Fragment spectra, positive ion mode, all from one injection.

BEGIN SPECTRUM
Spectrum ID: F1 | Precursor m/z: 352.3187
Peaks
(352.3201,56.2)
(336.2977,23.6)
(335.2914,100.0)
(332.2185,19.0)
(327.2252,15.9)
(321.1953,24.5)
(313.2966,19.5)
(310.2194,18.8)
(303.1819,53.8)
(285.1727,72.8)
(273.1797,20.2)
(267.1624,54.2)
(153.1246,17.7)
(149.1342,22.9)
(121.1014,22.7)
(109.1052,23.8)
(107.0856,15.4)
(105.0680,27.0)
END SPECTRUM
Tentative composition C22H42NO2+. A better scan would help confirm this. Some main peaks are unassigned, so the spectrum may be mixed. Retention time: 11.2 min.

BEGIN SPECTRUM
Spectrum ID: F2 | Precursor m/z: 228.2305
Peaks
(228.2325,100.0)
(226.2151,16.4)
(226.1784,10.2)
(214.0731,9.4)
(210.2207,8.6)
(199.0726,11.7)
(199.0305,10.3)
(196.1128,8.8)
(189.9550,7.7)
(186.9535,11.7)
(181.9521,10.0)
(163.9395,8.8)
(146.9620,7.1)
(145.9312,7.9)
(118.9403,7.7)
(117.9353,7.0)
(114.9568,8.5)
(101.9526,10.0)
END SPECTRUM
Tentative composition C14H30NO+. A better scan would help confirm this. Retention time: 11.7 min.

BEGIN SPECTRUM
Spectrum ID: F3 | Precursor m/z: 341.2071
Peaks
(341.2083,100.0) <precursor>
(339.2915,3.3)
(330.8363,3.6)
(325.7195,3.2)
(320.0656,3.7)
(319.1547,3.7)
(318.0961,3.7)
(311.9498,3.2)
(295.9352,3.8)
(230.9322,3.3)
(217.9517,3.5)
(211.1017,4.4)
(206.9010,3.4)
(164.0800,8.8)
(163.0752,35.1) <C10H11O2+>
(147.1189,4.4)
(107.9648,3.6)
(105.0342,26.7) <C7H5O+>
END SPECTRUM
Tentative composition C20H30NaO3+. This ion alone may not settle the call. Confidence 0.83. Retention time: 9.7 min.

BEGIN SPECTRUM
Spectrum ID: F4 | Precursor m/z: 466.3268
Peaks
(466.3271,100.0) <precursor>
(449.3234,11.1)
(448.3181,33.2) <C23H47NO5P+ loss of H2O>
(425.2906,7.5)
(424.2917,21.8)
(423.2865,82.9) <C21H44O6P+ loss of C2H5N>
(405.2723,3.9) <C21H42O5P+ loss of C2H7NO>
(325.3095,6.8) <C21H41O2+>
(308.3041,3.7)
(307.3005,3.7) <C21H39O+>
(289.2971,4.7)
(173.0208,24.3) <C3H10O6P+>
(155.0076,4.3)
(142.0266,4.4)
(137.1362,4.6)
(125.1350,5.5)
(98.9840,7.3) <H4O4P+>
(97.0979,3.2)
END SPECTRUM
C23H49NO6P+; most likely C23H48NO6P as [M+H]+. No structure assigned. Class: Glycerophospholipids. Confidence 0.96. Retention time: 9.5 min.

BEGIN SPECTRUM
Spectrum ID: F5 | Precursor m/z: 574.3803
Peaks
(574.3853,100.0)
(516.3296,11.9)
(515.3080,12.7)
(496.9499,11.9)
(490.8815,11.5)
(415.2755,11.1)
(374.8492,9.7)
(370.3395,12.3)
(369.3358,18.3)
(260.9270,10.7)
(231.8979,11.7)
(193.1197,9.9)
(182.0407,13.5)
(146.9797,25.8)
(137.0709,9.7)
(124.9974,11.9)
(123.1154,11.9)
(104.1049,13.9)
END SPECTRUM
Tentative composition C28H58NNaO7P+. A better scan would help confirm this. Retention time: 10.4 min.

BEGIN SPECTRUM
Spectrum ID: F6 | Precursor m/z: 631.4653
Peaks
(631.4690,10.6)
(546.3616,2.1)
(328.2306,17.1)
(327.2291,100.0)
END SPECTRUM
Tentative composition C40H64NaO4+. Confidence 0.72. Retention time: 10.1 min.

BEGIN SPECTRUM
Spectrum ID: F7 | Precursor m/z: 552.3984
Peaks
(552.4006,100.0) <precursor>
(534.3979,6.2)
(505.2766,5.6)
(470.2206,4.2)
(452.9174,4.7)
(412.2232,4.7)
(388.9630,4.9)
(310.1667,5.0)
(261.0846,4.2)
(258.1132,15.5)
(199.0360,7.1) <C5H12O6P+>
(186.0800,4.3)
(185.0741,6.2)
(184.0729,99.3) <C5H15NO4P+>
(166.0606,11.7) <C5H13NO3P+>
(137.1292,4.5)
(124.9989,14.9) <C2H6O4P+>
(104.1067,17.2) <C5H14NO+>
END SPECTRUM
Tentatively the lipid LPC 20:0 (C28H58NO7P, [M+H]+). A better scan would help confirm this. Confidence 0.52. Retention time: 10.4 min.

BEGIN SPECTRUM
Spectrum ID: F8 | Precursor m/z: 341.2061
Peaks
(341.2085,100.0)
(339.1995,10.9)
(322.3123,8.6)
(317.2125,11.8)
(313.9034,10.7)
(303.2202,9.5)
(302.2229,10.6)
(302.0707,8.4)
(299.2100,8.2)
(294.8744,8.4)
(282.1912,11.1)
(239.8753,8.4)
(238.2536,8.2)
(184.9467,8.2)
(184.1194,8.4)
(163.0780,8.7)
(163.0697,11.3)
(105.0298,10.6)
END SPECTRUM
Tentative composition C20H30NaO3+. This ion alone may not settle the call. Retention time: 9.8 min.

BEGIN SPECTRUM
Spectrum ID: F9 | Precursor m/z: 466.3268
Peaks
(466.3288,100.0) <precursor>
(449.3171,5.4)
(448.3174,19.1) <C23H47NO5P+ loss of H2O>
(424.2896,13.9)
(423.2852,65.2) <C21H44O6P+ loss of C2H5N>
(405.2768,7.6) <C21H42O5P+ loss of C2H7NO>
(388.4137,4.4)
(325.3073,5.6) <C21H41O2+>
(307.2960,12.5) <C21H39O+>
(295.1481,4.1)
(291.9021,4.2)
(276.0933,4.1)
(173.0207,14.3) <C3H10O6P+>
(155.0366,4.1)
(155.0120,6.1)
(135.0027,4.2)
(111.1204,8.2)
(98.9835,9.7) <H4O4P+>
END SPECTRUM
C23H49NO6P+; most likely C23H48NO6P as [M+H]+. No structure assigned. Class: Glycerophospholipids. A better scan would help confirm this. Confidence 0.92. Retention time: 9.5 min.

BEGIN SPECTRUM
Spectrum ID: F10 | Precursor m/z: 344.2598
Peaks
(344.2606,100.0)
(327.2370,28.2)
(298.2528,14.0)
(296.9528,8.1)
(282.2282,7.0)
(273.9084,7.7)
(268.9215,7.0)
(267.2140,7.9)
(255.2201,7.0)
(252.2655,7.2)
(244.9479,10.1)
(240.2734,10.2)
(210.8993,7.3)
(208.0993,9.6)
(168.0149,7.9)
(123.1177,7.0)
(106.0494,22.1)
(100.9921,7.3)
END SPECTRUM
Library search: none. No confident formula. Mass differences fit CH2O2 to 298.2528. By mass alone: 123.1177 C9H15+. Retention time: 10.3 min.

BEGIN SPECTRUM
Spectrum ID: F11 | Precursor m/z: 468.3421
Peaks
(468.3435,89.4) <precursor>
(451.3304,11.4)
(450.3345,36.7) <C23H49NO5P+ loss of H2O>
(443.2364,6.3)
(427.3047,11.1)
(426.3069,24.3)
(425.2997,100.0) <C21H46O6P+ loss of C2H5N>
(407.2838,10.0)
(341.2037,6.8)
(327.3221,21.9) <C21H43O2+>
(321.1060,7.5)
(310.9171,6.1)
(220.0161,6.4)
(173.0266,11.6)
(153.1664,6.5)
(142.0284,6.3)
(124.0136,11.8) <C2H7NO3P+>
(98.9834,18.9) <H4O4P+>
END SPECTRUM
Tentatively the lipid LPE O-18:0 (C23H50NO6P, [M+H]+). A better scan would help confirm this. Confidence 0.53. Retention time: 10.3 min.

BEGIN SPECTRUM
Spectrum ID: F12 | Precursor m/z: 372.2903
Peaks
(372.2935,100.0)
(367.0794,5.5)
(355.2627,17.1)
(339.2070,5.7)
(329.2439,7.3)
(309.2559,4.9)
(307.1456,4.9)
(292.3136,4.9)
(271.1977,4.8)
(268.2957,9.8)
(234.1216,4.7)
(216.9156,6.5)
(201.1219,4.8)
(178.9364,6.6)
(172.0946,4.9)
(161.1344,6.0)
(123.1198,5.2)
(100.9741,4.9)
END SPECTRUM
Tentative composition C24H38NO2+. Retention time: 11.6 min.

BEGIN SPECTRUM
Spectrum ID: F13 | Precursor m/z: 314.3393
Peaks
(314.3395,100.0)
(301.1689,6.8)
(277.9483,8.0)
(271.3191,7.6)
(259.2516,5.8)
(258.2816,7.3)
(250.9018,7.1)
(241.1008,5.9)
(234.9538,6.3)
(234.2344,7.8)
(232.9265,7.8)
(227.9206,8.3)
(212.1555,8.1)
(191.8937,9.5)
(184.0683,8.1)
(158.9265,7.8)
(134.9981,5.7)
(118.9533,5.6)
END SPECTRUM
Tentative composition C20H44NO+. A better scan would help confirm this. Retention time: 10.2 min.

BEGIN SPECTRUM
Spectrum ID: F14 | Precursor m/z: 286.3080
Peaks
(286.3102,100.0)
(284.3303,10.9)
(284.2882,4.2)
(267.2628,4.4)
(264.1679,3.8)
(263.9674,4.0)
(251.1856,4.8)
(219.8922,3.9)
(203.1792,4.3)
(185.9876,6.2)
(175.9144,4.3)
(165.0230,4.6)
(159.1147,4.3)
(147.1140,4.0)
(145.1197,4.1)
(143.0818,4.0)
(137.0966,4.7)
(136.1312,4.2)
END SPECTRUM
Tentative composition C18H40NO+. A better scan would help confirm this. Retention time: 10.3 min.

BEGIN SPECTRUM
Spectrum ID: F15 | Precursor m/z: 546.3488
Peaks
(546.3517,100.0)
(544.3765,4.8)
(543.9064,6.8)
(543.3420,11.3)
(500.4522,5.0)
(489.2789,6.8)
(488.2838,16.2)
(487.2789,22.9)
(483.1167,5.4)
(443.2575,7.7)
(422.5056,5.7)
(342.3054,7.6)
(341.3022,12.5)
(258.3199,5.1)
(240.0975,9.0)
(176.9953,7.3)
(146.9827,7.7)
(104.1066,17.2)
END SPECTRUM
Ion formula C26H54NNaO7P+; adduct and structure open. A better scan would help confirm this. Retention time: 10.1 min.

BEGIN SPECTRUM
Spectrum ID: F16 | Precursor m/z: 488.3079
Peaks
(488.3095,100.0) <precursor>
(486.2976,3.1)
(470.3011,4.2) <C23H46NNaO5P+ loss of H2O>
(464.2827,3.4)
(461.2259,5.0)
(446.2701,14.5)
(445.2679,46.6) <C21H43NaO6P+ loss of C2H5N>
(428.2581,5.7)
(427.2556,13.2) <C21H41NaO5P+ loss of C2H7NO>
(365.2986,4.5) <C21H42NaO3+>
(350.9484,3.2)
(314.2723,4.0)
(313.2712,6.4) <C19H37O3+>
(185.0768,3.4)
(179.9736,4.2)
(176.9904,3.7)
(145.9991,3.2)
(136.9317,4.9)
END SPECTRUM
Tentatively the lipid LPE O-18:1 (C23H48NO6P, [M+Na]+). A better scan would help confirm this. Confidence 0.52. Retention time: 9.5 min.

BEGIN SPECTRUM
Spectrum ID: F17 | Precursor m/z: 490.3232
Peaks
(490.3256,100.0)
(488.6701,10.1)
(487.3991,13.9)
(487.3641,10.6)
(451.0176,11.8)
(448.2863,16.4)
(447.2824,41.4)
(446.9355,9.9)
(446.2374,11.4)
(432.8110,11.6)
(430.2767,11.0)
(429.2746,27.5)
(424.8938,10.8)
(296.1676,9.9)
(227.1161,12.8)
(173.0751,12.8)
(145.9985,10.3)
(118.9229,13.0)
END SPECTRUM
Ion formula C23H50NNaO6P+; adduct and structure open. A better scan would help confirm this. Retention time: 10.3 min.

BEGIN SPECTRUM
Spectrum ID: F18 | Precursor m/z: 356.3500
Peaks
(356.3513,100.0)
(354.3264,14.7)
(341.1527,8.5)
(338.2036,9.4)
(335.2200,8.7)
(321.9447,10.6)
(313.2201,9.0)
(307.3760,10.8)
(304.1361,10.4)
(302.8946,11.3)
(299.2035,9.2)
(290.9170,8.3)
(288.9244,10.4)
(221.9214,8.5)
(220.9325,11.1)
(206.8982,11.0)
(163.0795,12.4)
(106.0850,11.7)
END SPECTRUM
Tentative composition C22H46NO2+. A better scan would help confirm this. Retention time: 9.5 min.

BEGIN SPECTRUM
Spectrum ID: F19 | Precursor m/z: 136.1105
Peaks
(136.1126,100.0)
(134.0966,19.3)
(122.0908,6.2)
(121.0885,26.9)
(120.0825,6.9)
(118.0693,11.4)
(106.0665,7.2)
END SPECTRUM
Ion formula C9H14N+; adduct and structure open. Retention time: 11.8 min.

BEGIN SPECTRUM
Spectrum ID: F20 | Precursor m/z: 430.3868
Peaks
(430.3888,73.6) <precursor>
(423.7501,5.3)
(407.2100,4.4)
(406.4010,5.5)
(401.7085,4.7)
(391.2105,4.8)
(387.9001,4.2)
(375.4083,5.2)
(373.9675,4.1)
(371.3473,4.2) <C23H47O3+ loss of C2H5NO>
(313.2993,7.0)
(312.2947,14.0)
(311.2943,100.0) <C20H39O2+>
(301.1793,5.2)
(202.9381,5.1)
(139.1103,5.1) <C9H15O+>
(124.9975,4.2)
(107.0877,5.1)
END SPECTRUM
Tentative composition C25H52NO4+. A better scan would help confirm this. Confidence 0.70. Retention time: 10.5 min.

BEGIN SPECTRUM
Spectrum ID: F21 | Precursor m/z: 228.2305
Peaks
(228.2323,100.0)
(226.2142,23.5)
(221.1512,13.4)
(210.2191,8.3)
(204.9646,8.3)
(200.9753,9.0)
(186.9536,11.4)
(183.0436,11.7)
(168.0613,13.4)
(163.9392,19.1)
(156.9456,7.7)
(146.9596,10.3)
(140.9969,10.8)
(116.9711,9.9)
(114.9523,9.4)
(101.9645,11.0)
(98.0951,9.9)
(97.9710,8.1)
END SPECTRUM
Tentative composition C14H30NO+. A better scan would help confirm this. Some main peaks are unassigned, so the spectrum may be mixed. Retention time: 11.7 min.

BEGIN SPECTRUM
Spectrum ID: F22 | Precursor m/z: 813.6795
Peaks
(813.6817,24.8) <precursor>
(810.6722,7.1)
(796.5621,6.1)
(770.2153,6.6)
(681.0178,7.7)
(544.9232,7.0)
(522.5875,6.6)
(507.4261,7.3)
(505.2630,7.0)
(458.9048,8.0)
(447.2174,6.3)
(289.0258,9.3)
(188.0889,7.6)
(185.0764,17.5)
(184.0730,100.0) <C5H15NO4P+>
(158.9591,8.5) <C3N2O4P+>
(135.0027,6.7)
(125.0041,8.7)
END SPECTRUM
Tentative composition C47H94N2O6P+. Confidence 0.58. Retention time: 11.4 min.

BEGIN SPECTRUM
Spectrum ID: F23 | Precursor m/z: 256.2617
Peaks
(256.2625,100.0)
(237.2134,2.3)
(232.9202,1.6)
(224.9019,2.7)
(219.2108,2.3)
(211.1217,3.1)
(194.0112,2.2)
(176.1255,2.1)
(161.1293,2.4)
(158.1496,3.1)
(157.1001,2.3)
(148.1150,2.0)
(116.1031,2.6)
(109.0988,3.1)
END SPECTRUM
Tentative composition C16H34NO+. A better scan would help confirm this. Retention time: 11.3 min.

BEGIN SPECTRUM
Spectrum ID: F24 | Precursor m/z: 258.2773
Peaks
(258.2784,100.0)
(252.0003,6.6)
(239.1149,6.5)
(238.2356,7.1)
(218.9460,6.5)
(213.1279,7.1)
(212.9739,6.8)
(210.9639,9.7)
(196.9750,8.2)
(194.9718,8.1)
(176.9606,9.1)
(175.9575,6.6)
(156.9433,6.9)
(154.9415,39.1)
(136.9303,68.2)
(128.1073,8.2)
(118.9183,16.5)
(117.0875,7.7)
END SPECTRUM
Tentative composition C16H36NO+. A better scan would help confirm this. Some main peaks are unassigned, so the spectrum may be mixed. Retention time: 9.4 min.

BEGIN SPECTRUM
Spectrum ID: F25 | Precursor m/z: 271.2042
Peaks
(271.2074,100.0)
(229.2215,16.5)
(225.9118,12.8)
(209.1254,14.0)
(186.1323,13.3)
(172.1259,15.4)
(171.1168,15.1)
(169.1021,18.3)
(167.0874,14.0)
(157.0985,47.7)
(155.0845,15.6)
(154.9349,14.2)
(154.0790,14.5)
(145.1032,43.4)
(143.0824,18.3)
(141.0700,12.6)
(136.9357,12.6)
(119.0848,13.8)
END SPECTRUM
Ion formula C19H27O+; adduct and structure open. A better scan would help confirm this. Retention time: 11.3 min.

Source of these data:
Source: Fusobacterium periodonticum
Mass spectrometer: maXis
Material: biofilm extract
Project: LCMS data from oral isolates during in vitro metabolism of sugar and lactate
